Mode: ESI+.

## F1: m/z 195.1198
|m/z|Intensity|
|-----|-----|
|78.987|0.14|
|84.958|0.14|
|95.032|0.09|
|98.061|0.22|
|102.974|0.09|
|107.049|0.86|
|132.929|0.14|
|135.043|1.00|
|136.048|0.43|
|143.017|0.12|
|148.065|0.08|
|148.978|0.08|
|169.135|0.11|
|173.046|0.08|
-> Tentative composition C11H16NO2+. What was isolated is the M+1 isotope of that ion. Confidence 0.68. Retention 3.5 min.

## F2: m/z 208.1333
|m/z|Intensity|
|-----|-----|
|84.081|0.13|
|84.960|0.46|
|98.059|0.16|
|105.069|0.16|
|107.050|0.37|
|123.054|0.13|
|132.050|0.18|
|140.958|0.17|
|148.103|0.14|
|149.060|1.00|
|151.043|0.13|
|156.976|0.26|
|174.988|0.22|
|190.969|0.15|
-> The ion is C12H18NO2+. Some main peaks are unassigned, so the spectrum may be mixed. Retention 2.3 min.

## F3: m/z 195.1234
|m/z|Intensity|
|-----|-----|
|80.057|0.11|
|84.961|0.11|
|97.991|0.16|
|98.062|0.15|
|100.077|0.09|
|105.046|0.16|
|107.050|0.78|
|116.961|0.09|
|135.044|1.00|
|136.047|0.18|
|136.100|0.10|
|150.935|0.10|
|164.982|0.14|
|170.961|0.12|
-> Formula: undetermined. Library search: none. Retention 3.3 min.

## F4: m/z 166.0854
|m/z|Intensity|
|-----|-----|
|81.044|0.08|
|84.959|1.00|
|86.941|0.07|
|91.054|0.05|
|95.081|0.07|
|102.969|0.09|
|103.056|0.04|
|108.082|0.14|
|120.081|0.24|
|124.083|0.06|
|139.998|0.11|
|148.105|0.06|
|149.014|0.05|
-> The ion is C9H12NO2+. A better scan would help confirm this. Some main peaks are unassigned, so the spectrum may be mixed. Retention 3.5 min.

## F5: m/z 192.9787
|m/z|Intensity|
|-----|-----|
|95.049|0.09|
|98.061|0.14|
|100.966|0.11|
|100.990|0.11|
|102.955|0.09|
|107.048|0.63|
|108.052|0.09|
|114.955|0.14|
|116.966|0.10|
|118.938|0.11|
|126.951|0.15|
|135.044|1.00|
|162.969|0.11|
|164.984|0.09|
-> Neutral losses: CH2O to 162.969. Formula: undetermined. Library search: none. Retention 2.1 min.

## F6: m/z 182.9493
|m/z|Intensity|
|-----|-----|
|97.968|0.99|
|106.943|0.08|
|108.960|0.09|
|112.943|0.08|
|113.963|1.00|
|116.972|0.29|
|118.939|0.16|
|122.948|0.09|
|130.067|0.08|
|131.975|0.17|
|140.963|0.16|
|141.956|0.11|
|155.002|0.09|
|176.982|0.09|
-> Likely inorganic or metal-containing ion. Confidence 0.65. Retention 1.9 min.

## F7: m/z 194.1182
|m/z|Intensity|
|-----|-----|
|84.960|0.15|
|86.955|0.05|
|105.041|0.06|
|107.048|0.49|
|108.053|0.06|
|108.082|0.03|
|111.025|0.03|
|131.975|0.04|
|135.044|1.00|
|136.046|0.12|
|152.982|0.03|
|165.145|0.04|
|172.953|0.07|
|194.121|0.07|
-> Tentative composition C11H16NO2+. A better scan would help confirm this. Confidence 0.89. Retention 2.2 min.
Annotated peaks: 135.044 C8H7O2+; 107.048 C7H7O+

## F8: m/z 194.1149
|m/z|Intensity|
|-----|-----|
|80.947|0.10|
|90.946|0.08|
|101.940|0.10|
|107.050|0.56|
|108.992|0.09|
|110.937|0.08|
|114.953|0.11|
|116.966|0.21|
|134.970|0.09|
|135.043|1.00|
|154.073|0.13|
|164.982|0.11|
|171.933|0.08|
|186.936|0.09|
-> Formula: undetermined. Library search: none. Retention 2.0 min.

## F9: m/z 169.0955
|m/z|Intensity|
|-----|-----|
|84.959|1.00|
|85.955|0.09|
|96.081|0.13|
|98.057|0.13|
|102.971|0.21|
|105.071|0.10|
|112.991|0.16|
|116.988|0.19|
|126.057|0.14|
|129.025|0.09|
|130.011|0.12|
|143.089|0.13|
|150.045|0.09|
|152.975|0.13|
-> Low-mass fragments fit 96.081 C6H10N+. Formula: undetermined. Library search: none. Retention 4.2 min.

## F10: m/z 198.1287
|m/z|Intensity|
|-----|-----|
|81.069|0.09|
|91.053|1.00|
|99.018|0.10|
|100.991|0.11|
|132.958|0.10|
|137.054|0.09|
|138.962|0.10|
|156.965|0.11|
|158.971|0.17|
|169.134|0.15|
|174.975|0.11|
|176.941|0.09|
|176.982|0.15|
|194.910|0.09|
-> The ion is C14H16N+. A better scan would help confirm this. Retention 2.6 min.

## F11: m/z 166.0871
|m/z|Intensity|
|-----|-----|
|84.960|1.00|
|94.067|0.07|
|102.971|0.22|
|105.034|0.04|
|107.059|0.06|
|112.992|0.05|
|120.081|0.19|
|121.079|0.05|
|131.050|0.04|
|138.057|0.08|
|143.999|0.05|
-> The ion is C9H12NO2+. Some main peaks are unassigned, so the spectrum may be mixed. Retention 4.2 min.

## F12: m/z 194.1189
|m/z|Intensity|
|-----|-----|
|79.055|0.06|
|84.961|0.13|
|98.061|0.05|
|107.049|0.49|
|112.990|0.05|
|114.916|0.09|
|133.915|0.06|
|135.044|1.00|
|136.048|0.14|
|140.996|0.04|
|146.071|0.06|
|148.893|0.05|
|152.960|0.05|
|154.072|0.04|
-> The ion is C11H16NO2+. A better scan would help confirm this. Confidence 0.98. Retention 3.5 min.
Annotated peaks: 135.044 C8H7O2+; 107.049 C7H7O+; 98.061 C5H8NO+

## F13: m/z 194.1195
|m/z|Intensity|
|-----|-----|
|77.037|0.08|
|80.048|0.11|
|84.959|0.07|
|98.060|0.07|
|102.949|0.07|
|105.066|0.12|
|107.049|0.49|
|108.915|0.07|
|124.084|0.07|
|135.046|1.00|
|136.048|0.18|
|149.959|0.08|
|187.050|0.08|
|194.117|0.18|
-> Neutral losses: C3H9N to 135.046. Low-mass fragments fit 107.049 C7H7O+, 98.060 C5H8NO+. Formula: undetermined. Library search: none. Retention 5.3 min.

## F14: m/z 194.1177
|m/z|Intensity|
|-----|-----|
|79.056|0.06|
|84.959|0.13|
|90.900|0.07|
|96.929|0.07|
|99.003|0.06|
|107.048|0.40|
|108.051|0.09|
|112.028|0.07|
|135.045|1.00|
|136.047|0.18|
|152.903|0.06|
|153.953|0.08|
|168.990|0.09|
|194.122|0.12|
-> The ion is C11H16NO2+. A better scan would help confirm this. Confidence 0.98. Retention 2.8 min.
Annotated peaks: 135.045 C8H7O2+; 107.048 C7H7O+
Structure candidates, most likely first: (4-carboxyphenyl)methyl-trimethylazanium, C[N+](C)(C)Cc1ccc(C(=O)O)cc1 as [M]+: 0.13; 2-phenyl-2-(trimethylazaniumyl)acetate, C[N+](C)(C)C(C(=O)[O-])c1ccccc1 as [M+H]+: 0.03; C[N+](C)(C)CC(=O)c1ccc(O)cc1 as [M]+ (in silico): 0.03; not listed: 0.81

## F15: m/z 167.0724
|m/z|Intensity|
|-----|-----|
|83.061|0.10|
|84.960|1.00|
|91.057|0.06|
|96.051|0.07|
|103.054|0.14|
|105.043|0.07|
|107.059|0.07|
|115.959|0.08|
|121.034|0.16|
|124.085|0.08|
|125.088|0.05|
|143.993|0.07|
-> Low-mass fragments fit 103.054 C8H7+. Formula: undetermined. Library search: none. Retention 5.5 min.

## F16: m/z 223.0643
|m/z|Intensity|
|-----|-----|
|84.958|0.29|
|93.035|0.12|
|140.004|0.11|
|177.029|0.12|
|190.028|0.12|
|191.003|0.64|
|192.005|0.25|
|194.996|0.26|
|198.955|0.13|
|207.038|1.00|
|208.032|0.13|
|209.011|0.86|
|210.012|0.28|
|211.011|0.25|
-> Tentative composition C9H19S3+. A better scan would help confirm this. Some main peaks are unassigned, so the spectrum may be mixed. Retention 4.5 min.

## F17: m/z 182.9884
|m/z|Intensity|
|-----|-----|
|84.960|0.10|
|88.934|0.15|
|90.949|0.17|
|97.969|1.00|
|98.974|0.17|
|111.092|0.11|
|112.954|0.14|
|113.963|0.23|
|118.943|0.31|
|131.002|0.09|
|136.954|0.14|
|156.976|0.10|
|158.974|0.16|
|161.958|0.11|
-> Likely inorganic or metal-containing ion. Confidence 0.65. Retention 2.2 min.

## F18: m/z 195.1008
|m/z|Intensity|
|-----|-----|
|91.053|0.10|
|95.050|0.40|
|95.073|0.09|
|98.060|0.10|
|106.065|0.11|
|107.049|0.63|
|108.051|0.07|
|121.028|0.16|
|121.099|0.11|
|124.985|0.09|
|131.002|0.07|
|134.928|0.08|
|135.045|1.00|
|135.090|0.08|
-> C11H15O3+; most likely C11H14O3 as [M+H]+. No structure assigned. A better scan would help confirm this. Confidence 0.91. Retention 5.5 min.
Annotated peaks: 135.045 C8H7O2+; 121.028 C7H5O2+; 107.049 C7H7O+
Structure candidates for C11H14O3 [M+H]+, most likely first: Ethyl 4-ethoxybenzoate, CCOC(=O)c1ccc(OCC)cc1: 0.16; 1-(4-ethoxyphenyl)-2-methoxyethanone, CCOc1ccc(C(=O)COC)cc1: 0.03; not listed: 0.81

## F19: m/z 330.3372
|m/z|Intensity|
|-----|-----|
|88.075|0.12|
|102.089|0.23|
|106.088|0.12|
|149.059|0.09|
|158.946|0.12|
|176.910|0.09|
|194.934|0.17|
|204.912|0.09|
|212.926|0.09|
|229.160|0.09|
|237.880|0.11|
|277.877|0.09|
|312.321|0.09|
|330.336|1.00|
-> Tentative composition C20H44NO2+. Retention 5.8 min.

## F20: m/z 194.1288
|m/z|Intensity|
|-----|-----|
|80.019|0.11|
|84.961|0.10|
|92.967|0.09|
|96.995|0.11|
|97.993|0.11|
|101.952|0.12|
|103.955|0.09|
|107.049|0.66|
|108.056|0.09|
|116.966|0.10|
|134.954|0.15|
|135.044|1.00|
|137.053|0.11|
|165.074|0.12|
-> Tentative composition C10H16N3O+. The call may need more than this one scan. Some main peaks are unassigned, so the spectrum may be mixed. Retention 2.9 min.

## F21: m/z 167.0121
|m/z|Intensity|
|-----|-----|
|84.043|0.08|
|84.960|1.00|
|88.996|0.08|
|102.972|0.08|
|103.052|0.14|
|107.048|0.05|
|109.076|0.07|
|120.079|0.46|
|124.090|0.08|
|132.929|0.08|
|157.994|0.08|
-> Likely inorganic or metal-containing ion. Confidence 0.80. Retention 5.1 min.

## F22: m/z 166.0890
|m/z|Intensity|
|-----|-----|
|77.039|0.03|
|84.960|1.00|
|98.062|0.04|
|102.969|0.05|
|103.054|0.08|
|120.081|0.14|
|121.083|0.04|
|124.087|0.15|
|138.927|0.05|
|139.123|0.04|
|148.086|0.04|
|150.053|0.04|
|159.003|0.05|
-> Formula: undetermined. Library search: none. Retention 5.4 min.

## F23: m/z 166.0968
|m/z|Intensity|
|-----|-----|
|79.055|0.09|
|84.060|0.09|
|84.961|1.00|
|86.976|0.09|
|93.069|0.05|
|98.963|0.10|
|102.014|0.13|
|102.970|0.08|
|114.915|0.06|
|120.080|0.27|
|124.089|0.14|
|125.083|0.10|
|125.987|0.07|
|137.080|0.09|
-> C8H12N3O+; most likely C8H11N3O as [M+H]+. No structure assigned. Some main peaks are unassigned, so the spectrum may be mixed. Retention 3.8 min.

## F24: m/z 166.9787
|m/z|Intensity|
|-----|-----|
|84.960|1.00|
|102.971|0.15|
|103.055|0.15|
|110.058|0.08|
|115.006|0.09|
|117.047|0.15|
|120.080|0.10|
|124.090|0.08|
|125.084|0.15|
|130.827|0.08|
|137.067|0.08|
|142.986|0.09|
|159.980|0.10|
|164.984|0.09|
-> Formula: undetermined. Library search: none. Retention 2.2 min.

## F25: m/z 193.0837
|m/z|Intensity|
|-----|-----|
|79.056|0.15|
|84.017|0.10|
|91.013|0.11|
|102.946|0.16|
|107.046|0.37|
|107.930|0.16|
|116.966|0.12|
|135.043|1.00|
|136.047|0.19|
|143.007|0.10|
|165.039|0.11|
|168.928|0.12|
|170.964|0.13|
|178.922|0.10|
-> Tentative composition C9H14NaO3+. A better scan would help confirm this. Retention 2.6 min.

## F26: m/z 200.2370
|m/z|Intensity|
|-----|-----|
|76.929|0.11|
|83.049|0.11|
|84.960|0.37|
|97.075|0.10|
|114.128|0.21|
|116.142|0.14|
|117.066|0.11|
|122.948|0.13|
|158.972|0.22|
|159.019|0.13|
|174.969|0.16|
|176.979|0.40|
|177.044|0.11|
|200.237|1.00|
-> Tentative composition C13H30N+. Some main peaks are unassigned, so the spectrum may be mixed. Retention 3.8 min.

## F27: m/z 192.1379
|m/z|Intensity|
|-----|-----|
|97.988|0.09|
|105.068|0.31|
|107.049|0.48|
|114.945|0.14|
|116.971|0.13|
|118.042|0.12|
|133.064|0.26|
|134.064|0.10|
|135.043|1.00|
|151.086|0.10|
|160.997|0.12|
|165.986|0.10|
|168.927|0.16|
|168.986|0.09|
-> The ion is C12H18NO+. Some main peaks are unassigned, so the spectrum may be mixed. Retention 2.3 min.

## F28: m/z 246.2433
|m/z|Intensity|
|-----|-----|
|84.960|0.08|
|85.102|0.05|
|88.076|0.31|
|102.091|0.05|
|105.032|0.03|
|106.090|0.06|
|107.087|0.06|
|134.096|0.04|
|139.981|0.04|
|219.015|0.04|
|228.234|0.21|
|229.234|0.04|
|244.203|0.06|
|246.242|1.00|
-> The ion is C14H32NO2+. Retention 3.6 min.

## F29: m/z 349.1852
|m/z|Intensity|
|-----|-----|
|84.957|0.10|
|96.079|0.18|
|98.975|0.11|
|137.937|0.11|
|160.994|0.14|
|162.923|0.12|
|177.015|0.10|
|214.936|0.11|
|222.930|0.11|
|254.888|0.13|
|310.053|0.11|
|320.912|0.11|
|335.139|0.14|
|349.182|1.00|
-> Tentative composition C18H23F2N4O+. A better scan would help confirm this. Some main peaks are unassigned, so the spectrum may be mixed. Retention 2.4 min.

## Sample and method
Instrument: maXis
Study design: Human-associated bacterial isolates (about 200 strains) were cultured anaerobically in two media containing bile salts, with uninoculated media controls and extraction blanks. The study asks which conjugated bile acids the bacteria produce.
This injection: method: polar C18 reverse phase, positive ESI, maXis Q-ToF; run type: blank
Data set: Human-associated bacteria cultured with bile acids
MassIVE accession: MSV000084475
